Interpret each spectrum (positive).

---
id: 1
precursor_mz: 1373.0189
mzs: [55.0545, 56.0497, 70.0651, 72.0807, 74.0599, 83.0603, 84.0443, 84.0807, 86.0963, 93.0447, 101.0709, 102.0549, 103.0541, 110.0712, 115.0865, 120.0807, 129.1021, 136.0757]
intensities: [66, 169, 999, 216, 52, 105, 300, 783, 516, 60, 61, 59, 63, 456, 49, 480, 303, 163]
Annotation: By mass alone: 136.0757 C8H10NO+, 129.1021 C6H13N2O+, 120.0807 C8H10N+, 110.0712 C5H8N3+, 103.0541 C8H7+, 102.0549 C4H8NO2+, 101.0709 C4H9N2O+, 93.0447 C5H5N2+, 86.0963 C5H12N+, 84.0807 C5H10N+, 84.0443 C4H6NO+, 83.0603 C4H7N2+, 74.0599 C3H8NO+, 72.0807 C4H10N+, 70.0651 C4H8N+, 56.0497 C3H6N+, 55.0545 C4H7+. It comes off at 289 s.

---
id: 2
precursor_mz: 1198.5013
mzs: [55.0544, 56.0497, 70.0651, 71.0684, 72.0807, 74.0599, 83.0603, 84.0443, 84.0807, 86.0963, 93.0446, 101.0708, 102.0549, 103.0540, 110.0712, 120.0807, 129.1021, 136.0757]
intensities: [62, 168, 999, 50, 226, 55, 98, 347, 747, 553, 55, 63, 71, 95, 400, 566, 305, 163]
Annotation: By mass alone: 136.0757 C8H10NO+, 129.1021 C6H13N2O+, 120.0807 C8H10N+, 110.0712 C5H8N3+, 103.0540 C8H7+, 102.0549 C4H8NO2+, 101.0708 C4H9N2O+, 93.0446 C5H5N2+, 86.0963 C5H12N+, 84.0807 C5H10N+, 84.0443 C4H6NO+, 83.0603 C4H7N2+, 74.0599 C3H8NO+, 72.0807 C4H10N+, 70.0651 C4H8N+, 56.0497 C3H6N+, 55.0544 C4H7+. It comes off at 289 s.

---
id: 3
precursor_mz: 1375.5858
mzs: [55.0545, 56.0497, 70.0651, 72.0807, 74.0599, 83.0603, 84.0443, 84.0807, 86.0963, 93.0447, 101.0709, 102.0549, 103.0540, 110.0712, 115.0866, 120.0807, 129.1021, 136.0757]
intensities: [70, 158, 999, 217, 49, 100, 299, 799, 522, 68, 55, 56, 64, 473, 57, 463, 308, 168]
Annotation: By mass alone: 136.0757 C8H10NO+, 129.1021 C6H13N2O+, 120.0807 C8H10N+, 115.0866 C5H11N2O+, 110.0712 C5H8N3+, 103.0540 C8H7+, 102.0549 C4H8NO2+, 101.0709 C4H9N2O+, 93.0447 C5H5N2+, 86.0963 C5H12N+, 84.0807 C5H10N+, 84.0443 C4H6NO+, 83.0603 C4H7N2+, 72.0807 C4H10N+, 70.0651 C4H8N+, 56.0497 C3H6N+, 55.0545 C4H7+. It comes off at 289 s.

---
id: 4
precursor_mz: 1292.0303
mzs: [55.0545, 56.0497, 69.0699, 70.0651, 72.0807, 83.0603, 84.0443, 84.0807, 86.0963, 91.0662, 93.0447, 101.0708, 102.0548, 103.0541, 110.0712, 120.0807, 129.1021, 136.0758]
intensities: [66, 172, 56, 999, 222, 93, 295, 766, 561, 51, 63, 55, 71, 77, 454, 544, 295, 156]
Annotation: By mass alone: 136.0758 C8H10NO+, 129.1021 C6H13N2O+, 120.0807 C8H10N+, 110.0712 C5H8N3+, 103.0541 C8H7+, 102.0548 C4H8NO2+, 101.0708 C4H9N2O+, 93.0447 C5H5N2+, 86.0963 C5H12N+, 84.0807 C5H10N+, 84.0443 C4H6NO+, 83.0603 C4H7N2+, 72.0807 C4H10N+, 70.0651 C4H8N+, 69.0699 C5H9+, 56.0497 C3H6N+, 55.0545 C4H7+. It comes off at 290 s.

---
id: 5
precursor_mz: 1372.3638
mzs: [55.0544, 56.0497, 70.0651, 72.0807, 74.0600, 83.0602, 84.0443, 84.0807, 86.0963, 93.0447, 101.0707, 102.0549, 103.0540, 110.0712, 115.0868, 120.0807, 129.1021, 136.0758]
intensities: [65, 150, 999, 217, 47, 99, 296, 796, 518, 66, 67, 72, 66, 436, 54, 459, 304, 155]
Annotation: By mass alone: 136.0758 C8H10NO+, 129.1021 C6H13N2O+, 120.0807 C8H10N+, 115.0868 C5H11N2O+, 110.0712 C5H8N3+, 103.0540 C8H7+, 102.0549 C4H8NO2+, 101.0707 C4H9N2O+, 93.0447 C5H5N2+, 86.0963 C5H12N+, 84.0807 C5H10N+, 84.0443 C4H6NO+, 83.0602 C4H7N2+, 72.0807 C4H10N+, 70.0651 C4H8N+, 56.0497 C3H6N+, 55.0544 C4H7+. It comes off at 290 s.

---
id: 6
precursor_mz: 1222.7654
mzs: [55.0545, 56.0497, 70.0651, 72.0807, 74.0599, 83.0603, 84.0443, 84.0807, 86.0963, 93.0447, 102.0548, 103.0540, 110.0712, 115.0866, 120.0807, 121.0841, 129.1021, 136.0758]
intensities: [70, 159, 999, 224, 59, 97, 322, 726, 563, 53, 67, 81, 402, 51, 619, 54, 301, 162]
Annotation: By mass alone: 136.0758 C8H10NO+, 129.1021 C6H13N2O+, 120.0807 C8H10N+, 115.0866 C5H11N2O+, 110.0712 C5H8N3+, 103.0540 C8H7+, 102.0548 C4H8NO2+, 93.0447 C5H5N2+, 86.0963 C5H12N+, 84.0807 C5H10N+, 84.0443 C4H6NO+, 83.0603 C4H7N2+, 74.0599 C3H8NO+, 72.0807 C4H10N+, 70.0651 C4H8N+, 56.0497 C3H6N+, 55.0545 C4H7+. It comes off at 290 s.

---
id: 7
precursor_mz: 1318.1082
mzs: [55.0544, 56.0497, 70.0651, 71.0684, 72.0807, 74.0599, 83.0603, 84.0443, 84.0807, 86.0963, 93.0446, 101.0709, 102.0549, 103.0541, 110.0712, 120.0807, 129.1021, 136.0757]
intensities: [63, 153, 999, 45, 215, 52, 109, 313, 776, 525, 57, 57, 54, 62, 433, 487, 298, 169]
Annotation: By mass alone: 136.0757 C8H10NO+, 129.1021 C6H13N2O+, 120.0807 C8H10N+, 110.0712 C5H8N3+, 103.0541 C8H7+, 102.0549 C4H8NO2+, 101.0709 C4H9N2O+, 93.0446 C5H5N2+, 86.0963 C5H12N+, 84.0807 C5H10N+, 84.0443 C4H6NO+, 83.0603 C4H7N2+, 74.0599 C3H8NO+, 72.0807 C4H10N+, 70.0651 C4H8N+, 56.0497 C3H6N+, 55.0544 C4H7+. It comes off at 290 s.

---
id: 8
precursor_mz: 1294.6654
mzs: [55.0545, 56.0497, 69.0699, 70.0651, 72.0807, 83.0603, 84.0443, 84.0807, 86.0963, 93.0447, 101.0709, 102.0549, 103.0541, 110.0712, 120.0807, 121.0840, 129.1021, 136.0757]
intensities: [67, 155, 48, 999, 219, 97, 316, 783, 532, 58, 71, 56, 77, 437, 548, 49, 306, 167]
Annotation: By mass alone: 136.0757 C8H10NO+, 129.1021 C6H13N2O+, 120.0807 C8H10N+, 110.0712 C5H8N3+, 103.0541 C8H7+, 102.0549 C4H8NO2+, 101.0709 C4H9N2O+, 93.0447 C5H5N2+, 86.0963 C5H12N+, 84.0807 C5H10N+, 84.0443 C4H6NO+, 83.0603 C4H7N2+, 72.0807 C4H10N+, 70.0651 C4H8N+, 56.0497 C3H6N+, 55.0545 C4H7+. It comes off at 290 s.

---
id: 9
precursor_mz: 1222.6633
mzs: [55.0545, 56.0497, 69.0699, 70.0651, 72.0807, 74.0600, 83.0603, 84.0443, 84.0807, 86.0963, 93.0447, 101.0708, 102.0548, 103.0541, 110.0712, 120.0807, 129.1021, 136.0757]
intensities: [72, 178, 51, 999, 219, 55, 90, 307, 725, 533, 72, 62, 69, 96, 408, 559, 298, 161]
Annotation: By mass alone: 136.0757 C8H10NO+, 129.1021 C6H13N2O+, 120.0807 C8H10N+, 110.0712 C5H8N3+, 103.0541 C8H7+, 102.0548 C4H8NO2+, 101.0708 C4H9N2O+, 93.0447 C5H5N2+, 86.0963 C5H12N+, 84.0807 C5H10N+, 84.0443 C4H6NO+, 83.0603 C4H7N2+, 74.0600 C3H8NO+, 72.0807 C4H10N+, 70.0651 C4H8N+, 69.0699 C5H9+, 56.0497 C3H6N+, 55.0545 C4H7+. It comes off at 290 s.

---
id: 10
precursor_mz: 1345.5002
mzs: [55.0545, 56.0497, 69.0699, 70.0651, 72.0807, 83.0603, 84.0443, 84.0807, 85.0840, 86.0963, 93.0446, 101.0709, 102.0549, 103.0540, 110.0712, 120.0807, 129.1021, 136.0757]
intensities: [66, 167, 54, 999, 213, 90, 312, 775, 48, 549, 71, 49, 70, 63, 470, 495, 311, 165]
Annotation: By mass alone: 136.0757 C8H10NO+, 129.1021 C6H13N2O+, 120.0807 C8H10N+, 110.0712 C5H8N3+, 103.0540 C8H7+, 102.0549 C4H8NO2+, 93.0446 C5H5N2+, 86.0963 C5H12N+, 84.0807 C5H10N+, 84.0443 C4H6NO+, 83.0603 C4H7N2+, 72.0807 C4H10N+, 70.0651 C4H8N+, 69.0699 C5H9+, 56.0497 C3H6N+, 55.0545 C4H7+. It comes off at 290 s.

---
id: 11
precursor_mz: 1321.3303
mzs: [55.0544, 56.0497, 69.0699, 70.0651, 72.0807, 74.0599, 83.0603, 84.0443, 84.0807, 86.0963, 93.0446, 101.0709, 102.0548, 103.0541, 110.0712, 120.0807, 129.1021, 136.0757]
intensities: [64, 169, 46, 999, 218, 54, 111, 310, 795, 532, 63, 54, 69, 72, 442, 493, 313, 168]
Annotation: By mass alone: 136.0757 C8H10NO+, 129.1021 C6H13N2O+, 120.0807 C8H10N+, 110.0712 C5H8N3+, 103.0541 C8H7+, 102.0548 C4H8NO2+, 101.0709 C4H9N2O+, 93.0446 C5H5N2+, 86.0963 C5H12N+, 84.0807 C5H10N+, 84.0443 C4H6NO+, 83.0603 C4H7N2+, 74.0599 C3H8NO+, 72.0807 C4H10N+, 70.0651 C4H8N+, 56.0497 C3H6N+, 55.0544 C4H7+. It comes off at 291 s.

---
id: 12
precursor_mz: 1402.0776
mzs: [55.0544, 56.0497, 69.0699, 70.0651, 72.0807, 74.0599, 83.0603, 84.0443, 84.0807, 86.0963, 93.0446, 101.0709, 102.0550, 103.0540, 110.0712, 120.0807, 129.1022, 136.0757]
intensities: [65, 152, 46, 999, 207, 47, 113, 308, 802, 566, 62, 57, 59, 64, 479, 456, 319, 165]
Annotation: By mass alone: 136.0757 C8H10NO+, 129.1022 C6H13N2O+, 120.0807 C8H10N+, 110.0712 C5H8N3+, 103.0540 C8H7+, 102.0550 C4H8NO2+, 101.0709 C4H9N2O+, 93.0446 C5H5N2+, 86.0963 C5H12N+, 84.0807 C5H10N+, 84.0443 C4H6NO+, 83.0603 C4H7N2+, 72.0807 C4H10N+, 70.0651 C4H8N+, 56.0497 C3H6N+, 55.0544 C4H7+. It comes off at 291 s.

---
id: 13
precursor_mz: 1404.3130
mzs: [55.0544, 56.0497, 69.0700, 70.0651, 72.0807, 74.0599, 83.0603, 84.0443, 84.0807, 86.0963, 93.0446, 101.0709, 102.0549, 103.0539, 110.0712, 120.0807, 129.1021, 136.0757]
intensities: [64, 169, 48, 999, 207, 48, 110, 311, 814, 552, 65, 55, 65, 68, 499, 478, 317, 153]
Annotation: By mass alone: 136.0757 C8H10NO+, 129.1021 C6H13N2O+, 120.0807 C8H10N+, 110.0712 C5H8N3+, 103.0539 C8H7+, 102.0549 C4H8NO2+, 101.0709 C4H9N2O+, 93.0446 C5H5N2+, 86.0963 C5H12N+, 84.0807 C5H10N+, 84.0443 C4H6NO+, 83.0603 C4H7N2+, 72.0807 C4H10N+, 70.0651 C4H8N+, 56.0497 C3H6N+, 55.0544 C4H7+. It comes off at 291 s.

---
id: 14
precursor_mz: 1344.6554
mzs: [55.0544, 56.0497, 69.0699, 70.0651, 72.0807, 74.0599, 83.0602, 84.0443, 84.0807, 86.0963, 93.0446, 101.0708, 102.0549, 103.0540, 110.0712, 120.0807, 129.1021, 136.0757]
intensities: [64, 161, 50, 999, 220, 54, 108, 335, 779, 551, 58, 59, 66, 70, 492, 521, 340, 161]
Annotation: By mass alone: 136.0757 C8H10NO+, 129.1021 C6H13N2O+, 120.0807 C8H10N+, 110.0712 C5H8N3+, 103.0540 C8H7+, 102.0549 C4H8NO2+, 101.0708 C4H9N2O+, 93.0446 C5H5N2+, 86.0963 C5H12N+, 84.0807 C5H10N+, 84.0443 C4H6NO+, 83.0602 C4H7N2+, 74.0599 C3H8NO+, 72.0807 C4H10N+, 70.0651 C4H8N+, 69.0699 C5H9+, 56.0497 C3H6N+, 55.0544 C4H7+. It comes off at 291 s.

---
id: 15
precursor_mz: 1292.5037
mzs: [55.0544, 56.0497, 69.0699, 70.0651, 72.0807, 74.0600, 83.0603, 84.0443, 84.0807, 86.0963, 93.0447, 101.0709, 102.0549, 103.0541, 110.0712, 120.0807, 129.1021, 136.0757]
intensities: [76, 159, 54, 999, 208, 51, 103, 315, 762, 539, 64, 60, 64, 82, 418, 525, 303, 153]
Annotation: By mass alone: 136.0757 C8H10NO+, 129.1021 C6H13N2O+, 120.0807 C8H10N+, 110.0712 C5H8N3+, 103.0541 C8H7+, 102.0549 C4H8NO2+, 101.0709 C4H9N2O+, 93.0447 C5H5N2+, 86.0963 C5H12N+, 84.0807 C5H10N+, 84.0443 C4H6NO+, 83.0603 C4H7N2+, 74.0600 C3H8NO+, 72.0807 C4H10N+, 70.0651 C4H8N+, 69.0699 C5H9+, 56.0497 C3H6N+, 55.0544 C4H7+. It comes off at 291 s.

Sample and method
Species: Mus musculus
Instrument: Q Exactive
Extract: 70% methanol
Material: blood serum
Dataset: BAAT knockout mouse metabolome
Tags: Mouse, bile acid, BAAT
